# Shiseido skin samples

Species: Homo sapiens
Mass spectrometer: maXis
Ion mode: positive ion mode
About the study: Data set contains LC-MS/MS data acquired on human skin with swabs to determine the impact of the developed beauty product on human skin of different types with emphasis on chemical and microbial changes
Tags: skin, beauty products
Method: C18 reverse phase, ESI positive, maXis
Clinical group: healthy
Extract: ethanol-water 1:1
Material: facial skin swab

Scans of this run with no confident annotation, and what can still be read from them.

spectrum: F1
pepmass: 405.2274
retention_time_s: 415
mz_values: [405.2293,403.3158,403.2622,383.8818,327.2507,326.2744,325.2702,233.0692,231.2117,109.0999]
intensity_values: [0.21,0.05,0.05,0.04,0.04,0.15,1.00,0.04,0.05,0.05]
C18H38NaO6S+; most likely C18H38O6S as [M+Na]+. No structure assigned. A better scan would help confirm this.
Assigned peaks: 405.2293 = C18H38NaO6S+ precursor | 327.2507 = C17H36NaO4+ (CH2O2S lost) | 325.2702 = C18H38NaO3+ (SO3 lost)
Candidates for C18H38O6S [M+Na]+, with the chance of each: 2-(2-tetradecoxyethoxy)ethyl hydrogen sulfate, CCCCCCCCCCCCCCOCCOCCOS(=O)(=O)O 0.35 | something else 0.65

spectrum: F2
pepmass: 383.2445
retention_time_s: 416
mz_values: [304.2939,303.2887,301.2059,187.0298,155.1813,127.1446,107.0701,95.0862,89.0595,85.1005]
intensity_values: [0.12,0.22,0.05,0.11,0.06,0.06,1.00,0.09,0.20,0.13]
[M+H]+ of C18H38O6S; probably 2-(2-tetradecoxyethoxy)ethyl hydrogen sulfate, CCCCCCCCCCCCCCOCCOCCOS(=O)(=O)O or a near isomer. Likely class: Organic sulfuric acids and derivatives.
Assigned peaks: 303.2887 = C18H39O3+ (SO3 lost) | 155.1813 = C11H23+ | 107.0701 = C4H11O3+ | 95.0862 = C7H11+ | 89.0595 = C4H9O2+ | 85.1005 = C6H13+
Candidates for C18H38O6S [M+H]+, with the chance of each: 2-(2-tetradecoxyethoxy)ethyl hydrogen sulfate, CCCCCCCCCCCCCCOCCOCCOS(=O)(=O)O 0.72 | something else 0.28

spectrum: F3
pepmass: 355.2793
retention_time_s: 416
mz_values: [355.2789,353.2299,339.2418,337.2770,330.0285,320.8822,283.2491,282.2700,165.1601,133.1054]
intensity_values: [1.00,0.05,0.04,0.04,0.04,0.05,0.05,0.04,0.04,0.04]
Tentative composition C19H40NaO4+. This ion alone may not settle the call.

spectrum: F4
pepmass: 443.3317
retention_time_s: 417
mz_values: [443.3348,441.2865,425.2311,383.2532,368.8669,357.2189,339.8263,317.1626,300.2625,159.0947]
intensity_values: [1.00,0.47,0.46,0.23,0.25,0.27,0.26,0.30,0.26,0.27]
Tentative composition C23H48NaO6+. This ion alone may not settle the call. Much of the strong signal is not assigned to this ion.

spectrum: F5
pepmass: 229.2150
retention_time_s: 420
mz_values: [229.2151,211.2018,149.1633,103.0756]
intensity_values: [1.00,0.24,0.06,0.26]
Tentative composition C14H29O2+.

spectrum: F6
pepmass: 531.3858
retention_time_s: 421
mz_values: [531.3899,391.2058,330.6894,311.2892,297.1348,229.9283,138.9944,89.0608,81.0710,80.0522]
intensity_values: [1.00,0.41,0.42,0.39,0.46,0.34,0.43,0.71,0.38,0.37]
Tentative composition C27H56NaO8+. This ion alone may not settle the call. Much of the strong signal is not assigned to this ion.

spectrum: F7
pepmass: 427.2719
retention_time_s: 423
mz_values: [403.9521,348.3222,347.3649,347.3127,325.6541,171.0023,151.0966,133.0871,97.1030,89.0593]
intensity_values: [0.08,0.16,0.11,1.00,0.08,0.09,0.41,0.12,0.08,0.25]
[M+H]+ of C20H42O7S; probably 2-[2-(2-tetradecoxyethoxy)ethoxy]ethyl hydrogen sulfate, CCCCCCCCCCCCCCOCCOCCOCCOS(=O)(=O)O or a near isomer.
Assigned peaks: 347.3127 = C20H43O4+ (SO3 lost) | 151.0966 = C6H15O4+ | 133.0871 = C6H13O3+ | 97.1030 = C7H13+ | 89.0593 = C4H9O2+
Candidates for C20H42O7S [M+H]+, with the chance of each: 2-[2-(2-tetradecoxyethoxy)ethoxy]ethyl hydrogen sulfate, CCCCCCCCCCCCCCOCCOCCOCCOS(=O)(=O)O 0.71 | something else 0.29

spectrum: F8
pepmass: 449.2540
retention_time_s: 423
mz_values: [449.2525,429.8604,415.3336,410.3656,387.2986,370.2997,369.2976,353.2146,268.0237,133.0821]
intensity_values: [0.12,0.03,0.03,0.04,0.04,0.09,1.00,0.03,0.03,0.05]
[M+Na]+ of C20H42O7S; probably 2-[2-(2-tetradecoxyethoxy)ethoxy]ethyl hydrogen sulfate, CCCCCCCCCCCCCCOCCOCCOCCOS(=O)(=O)O or a near isomer. Likely class: Organic sulfuric acids and derivatives.
Assigned peaks: 449.2525 = C20H42NaO7S+ precursor | 369.2976 = C20H42NaO4+ (SO3 lost)
Candidates for C20H42O7S [M+Na]+, with the chance of each: 2-[2-(2-tetradecoxyethoxy)ethoxy]ethyl hydrogen sulfate, CCCCCCCCCCCCCCOCCOCCOCCOS(=O)(=O)O 0.75 | something else 0.25

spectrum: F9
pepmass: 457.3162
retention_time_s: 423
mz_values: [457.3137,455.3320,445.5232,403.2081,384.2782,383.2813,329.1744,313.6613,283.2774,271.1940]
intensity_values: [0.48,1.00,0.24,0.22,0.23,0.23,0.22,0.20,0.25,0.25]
Tentative composition C23H46NaO7+. This ion alone may not settle the call. Much of the strong signal is not assigned to this ion.

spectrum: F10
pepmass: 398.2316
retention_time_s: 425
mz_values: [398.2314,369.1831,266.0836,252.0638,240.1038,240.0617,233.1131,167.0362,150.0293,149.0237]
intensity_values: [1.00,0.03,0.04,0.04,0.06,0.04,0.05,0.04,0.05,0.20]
Tentatively Diethylamino hydroxybenzoyl hexyl benzoate, CCCCCCOC(=O)c1ccccc1C(=O)c1ccc(N(CC)CC)cc1O (C24H31NO4, [M+H]+). Likely class: Benzene and substituted derivatives.
Assigned peaks: 398.2314 = C24H32NO4+ precursor | 240.1038 = C15H14NO2+ (C9H18O2 lost) | 149.0237 = C8H5O3+
Candidates for C24H31NO4 [M+H]+, with the chance of each: Diethylamino hydroxybenzoyl hexyl benzoate, CCCCCCOC(=O)c1ccccc1C(=O)c1ccc(N(CC)CC)cc1O 0.58 | 2-[4-[ethyl(octyl)amino]-2-hydroxybenzoyl]benzoic acid, CCCCCCCCN(CC)c1ccc(C(=O)c2ccccc2C(=O)O)c(O)c1 0.12 | CCN(CC)c1ccc(C(=O)c2ccccc2C(=O)OCC(C)(C)CC)c(O)c1 0.06 | CC(C)CCN(CCC(C)C)c1ccc(C(=O)c2ccccc2C(=O)O)c(O)c1 0.04 | hexyl 2-[5-(diethylamino)-2-hydroxybenzoyl]benzoate, CCCCCCOC(=O)c1ccccc1C(=O)c1cc(N(CC)CC)ccc1O 0.04 | something else 0.16

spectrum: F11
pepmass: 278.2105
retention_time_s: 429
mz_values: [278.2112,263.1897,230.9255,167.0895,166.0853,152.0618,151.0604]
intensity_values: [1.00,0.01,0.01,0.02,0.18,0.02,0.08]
[M+H]+ of C17H27NO2, probably 2-Ethylhexyl 4-(dimethylamino)benzoate, CCCCC(CC)COC(=O)c1ccc(N(C)C)cc1. Likely class: Benzene and substituted derivatives.
Assigned peaks: 278.2112 = C17H28NO2+ precursor | 166.0853 = C9H12NO2+ (piece *OC(=O)c1ccc(N(C)C)cc1)
Candidates for C17H27NO2 [M+H]+, with the chance of each: 2-Ethylhexyl 4-(dimethylamino)benzoate, CCCCC(CC)COC(=O)c1ccc(N(C)C)cc1 0.79 | octyl 4-(dimethylamino)benzoate, CCCCCCCCOC(=O)c1ccc(N(C)C)cc1 0.08 | something else 0.13

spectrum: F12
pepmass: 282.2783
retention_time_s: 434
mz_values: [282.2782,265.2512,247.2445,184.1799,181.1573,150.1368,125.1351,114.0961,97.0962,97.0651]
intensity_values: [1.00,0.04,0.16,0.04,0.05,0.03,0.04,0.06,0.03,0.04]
The ion is C18H36NO+.

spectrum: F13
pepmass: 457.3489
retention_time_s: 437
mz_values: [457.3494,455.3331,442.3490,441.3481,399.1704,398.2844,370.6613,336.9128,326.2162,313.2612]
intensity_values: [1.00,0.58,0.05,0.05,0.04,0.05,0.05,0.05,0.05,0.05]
Tentative composition C26H49O6+. A better scan would help confirm this.

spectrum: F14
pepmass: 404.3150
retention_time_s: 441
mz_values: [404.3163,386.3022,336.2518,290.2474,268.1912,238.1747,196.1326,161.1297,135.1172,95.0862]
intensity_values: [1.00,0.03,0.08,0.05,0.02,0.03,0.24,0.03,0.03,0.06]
Tentative composition C25H42NO3+.
Assigned peaks: 404.3163 = C25H42NO3+ precursor | 386.3022 = C25H40NO2+ (H2O lost) | 336.2518 = C20H34NO3+ (C5H8 lost) | 290.2474 = C19H32NO+ (C6H10O2 lost) | 268.1912 = C15H26NO3+ (C10H16 lost) | 196.1326 = C11H18NO2+ | 135.1172 = C10H15+ | 95.0862 = C7H11+

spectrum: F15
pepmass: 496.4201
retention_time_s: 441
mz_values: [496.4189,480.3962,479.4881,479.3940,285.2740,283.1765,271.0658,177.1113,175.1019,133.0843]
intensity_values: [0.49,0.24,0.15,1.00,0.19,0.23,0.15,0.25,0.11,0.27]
[M+NH4]+ of C26H54O7; a weak lead is 3,6,9,12,15,18-Hexaoxadotriacontan-1-ol, CCCCCCCCCCCCCCOCCOCCOCCOCCOCCOCCO or something close to it. A better scan would help confirm this.
Assigned peaks: 496.4189 = C26H58NO7+ precursor | 479.3940 = C26H55O7+ (NH3 lost) | 283.1765 = C12H27O7+
Candidates for C26H54O7 [M+NH4]+, with the chance of each: 3,6,9,12,15,18-Hexaoxadotriacontan-1-ol, CCCCCCCCCCCCCCOCCOCCOCCOCCOCCOCCO 0.52 | something else 0.48

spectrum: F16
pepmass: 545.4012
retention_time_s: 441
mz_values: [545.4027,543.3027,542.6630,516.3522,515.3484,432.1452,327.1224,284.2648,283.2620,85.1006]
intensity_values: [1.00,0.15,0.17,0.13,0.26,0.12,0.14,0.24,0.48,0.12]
Tentative composition C28H58NaO8+. This ion alone may not settle the call.

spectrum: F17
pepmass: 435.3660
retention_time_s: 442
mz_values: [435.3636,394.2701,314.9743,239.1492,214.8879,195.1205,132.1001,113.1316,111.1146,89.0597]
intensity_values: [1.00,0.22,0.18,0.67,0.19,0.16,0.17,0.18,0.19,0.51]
Tentative composition C24H51O6+. A better scan would help confirm this.

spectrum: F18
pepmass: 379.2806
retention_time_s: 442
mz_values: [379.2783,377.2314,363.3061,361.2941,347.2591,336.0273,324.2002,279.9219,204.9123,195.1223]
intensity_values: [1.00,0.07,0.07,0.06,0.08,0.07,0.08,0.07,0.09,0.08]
The ion is C21H40NaO4+. This ion alone may not settle the call.

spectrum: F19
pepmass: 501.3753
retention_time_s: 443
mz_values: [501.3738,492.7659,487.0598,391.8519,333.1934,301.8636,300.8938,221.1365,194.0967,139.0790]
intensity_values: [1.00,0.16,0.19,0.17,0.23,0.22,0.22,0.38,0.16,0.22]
Tentative composition C26H54NaO7+. This ion alone may not settle the call. Much of the strong signal is not assigned to this ion.

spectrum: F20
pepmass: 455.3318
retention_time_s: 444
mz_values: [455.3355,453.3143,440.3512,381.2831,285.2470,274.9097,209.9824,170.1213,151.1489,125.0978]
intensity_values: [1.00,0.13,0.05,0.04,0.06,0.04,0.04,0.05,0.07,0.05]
Tentative composition C24H48NaO6+. This ion alone may not settle the call.

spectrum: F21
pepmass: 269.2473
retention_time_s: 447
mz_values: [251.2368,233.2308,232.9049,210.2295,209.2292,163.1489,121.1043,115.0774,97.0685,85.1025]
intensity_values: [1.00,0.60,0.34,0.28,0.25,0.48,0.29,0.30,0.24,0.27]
C17H33O2+; most likely C17H32O2 as [M+H]+. No structure assigned. Much of the strong signal is not assigned to this ion.

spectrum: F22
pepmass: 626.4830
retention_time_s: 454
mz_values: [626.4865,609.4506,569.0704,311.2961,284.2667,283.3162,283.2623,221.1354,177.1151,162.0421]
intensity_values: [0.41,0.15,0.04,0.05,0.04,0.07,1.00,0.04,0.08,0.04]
[M+NH4]+ of C32H64O10; a weak lead is CCCCCCCCCCCCCCCC(=O)OCCOCCOCCOCCOCCOCCOCCOCCO or something close to it. A better scan would help confirm this.
Assigned peaks: 626.4865 = C32H68NO10+ precursor | 609.4506 = C32H65O10+ (NH3 lost) | 311.2961 = C20H39O2+ | 283.2623 = C18H35O2+
Candidates for C32H64O10 [M+NH4]+, with the chance of each: CCCCCCCCCCCCCCCC(=O)OCCOCCOCCOCCOCCOCCOCCOCCO 0.65 | something else 0.35

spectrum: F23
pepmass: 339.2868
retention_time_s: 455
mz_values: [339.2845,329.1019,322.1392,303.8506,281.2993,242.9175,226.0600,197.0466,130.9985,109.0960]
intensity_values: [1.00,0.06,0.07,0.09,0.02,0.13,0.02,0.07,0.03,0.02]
The ion is C19H40NaO3+. This ion alone may not settle the call.

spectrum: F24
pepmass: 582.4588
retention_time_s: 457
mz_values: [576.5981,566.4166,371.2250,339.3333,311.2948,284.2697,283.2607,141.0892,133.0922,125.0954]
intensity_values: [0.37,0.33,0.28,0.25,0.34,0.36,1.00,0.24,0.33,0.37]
The ion is C30H64NO9+. A better scan would help confirm this.

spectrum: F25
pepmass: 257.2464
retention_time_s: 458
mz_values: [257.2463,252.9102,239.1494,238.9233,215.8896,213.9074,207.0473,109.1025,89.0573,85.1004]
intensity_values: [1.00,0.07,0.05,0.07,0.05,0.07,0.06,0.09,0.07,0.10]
Tentative composition C16H33O2+.

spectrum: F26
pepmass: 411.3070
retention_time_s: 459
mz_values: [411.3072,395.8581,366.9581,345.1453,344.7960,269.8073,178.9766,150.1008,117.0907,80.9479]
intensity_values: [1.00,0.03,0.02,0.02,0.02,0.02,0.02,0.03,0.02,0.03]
Tentative composition C24H43O5+. A better scan would help confirm this.

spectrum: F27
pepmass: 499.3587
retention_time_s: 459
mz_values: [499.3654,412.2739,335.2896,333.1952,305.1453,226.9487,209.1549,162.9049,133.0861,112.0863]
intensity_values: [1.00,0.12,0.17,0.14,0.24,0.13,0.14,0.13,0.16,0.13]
The ion is C26H52NaO7+. This ion alone may not settle the call.

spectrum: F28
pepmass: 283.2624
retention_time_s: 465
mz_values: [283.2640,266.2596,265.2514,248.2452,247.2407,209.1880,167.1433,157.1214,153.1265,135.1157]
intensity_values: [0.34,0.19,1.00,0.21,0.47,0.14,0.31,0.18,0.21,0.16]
Tentative composition C18H35O2+.
Assigned peaks: 283.2640 = C18H35O2+ precursor | 265.2514 = C18H33O+ (H2O lost) | 247.2407 = C18H31+ (2 H2O lost) | 209.1880 = C14H25O+ (C4H10O lost) | 167.1433 = C11H19O+ (C7H16O lost) | 157.1214 = C9H17O2+ (C9H18 lost) | 153.1265 = C10H17O+ (C8H18O lost) | 135.1157 = C10H15+ (C8H20O2 lost)

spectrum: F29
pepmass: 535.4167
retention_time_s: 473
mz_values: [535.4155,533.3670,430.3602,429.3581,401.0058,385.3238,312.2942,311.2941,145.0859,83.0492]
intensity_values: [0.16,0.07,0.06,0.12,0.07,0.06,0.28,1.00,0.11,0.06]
C29H59O8+; most likely C29H58O8 as [M+H]+. No structure assigned.
Assigned peaks: 535.4155 = C29H59O8+ precursor | 429.3581 = C25H49O5+ (C4H10O3 lost) | 311.2941 = C20H39O2+ | 145.0859 = C7H13O3+ | 83.0492 = C5H7O+
Candidates for C29H58O8 [M+H]+, with the chance of each: CCCCCCCCCCCCCCCCCC(=O)OCCOCC(O)COCCOCCOCCO (in silico) 0.15 | something else 0.85

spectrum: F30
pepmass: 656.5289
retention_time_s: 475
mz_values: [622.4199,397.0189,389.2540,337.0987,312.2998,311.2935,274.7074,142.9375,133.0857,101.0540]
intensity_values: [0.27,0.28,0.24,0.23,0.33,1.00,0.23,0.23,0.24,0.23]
The ion is C34H74NO10+. A better scan would help confirm this.

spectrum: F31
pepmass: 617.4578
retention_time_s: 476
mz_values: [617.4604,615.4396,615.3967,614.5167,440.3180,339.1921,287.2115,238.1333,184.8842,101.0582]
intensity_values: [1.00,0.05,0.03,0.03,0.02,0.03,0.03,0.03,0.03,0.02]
Tentative composition C32H66NaO9+. This ion alone may not settle the call.

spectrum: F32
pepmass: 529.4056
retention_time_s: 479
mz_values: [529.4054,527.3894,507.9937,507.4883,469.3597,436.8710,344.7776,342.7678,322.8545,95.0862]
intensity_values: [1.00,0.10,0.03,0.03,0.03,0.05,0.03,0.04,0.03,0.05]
Tentative composition C28H58NaO7+. This ion alone may not settle the call.

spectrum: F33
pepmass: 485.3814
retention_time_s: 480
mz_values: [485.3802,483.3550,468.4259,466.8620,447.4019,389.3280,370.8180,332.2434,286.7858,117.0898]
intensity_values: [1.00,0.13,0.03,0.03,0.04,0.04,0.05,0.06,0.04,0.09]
Tentative composition C26H54NaO6+. This ion alone may not settle the call.

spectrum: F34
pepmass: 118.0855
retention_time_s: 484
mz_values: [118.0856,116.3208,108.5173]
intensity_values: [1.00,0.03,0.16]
Tentative composition C5H12NO2+. A better scan would help confirm this.
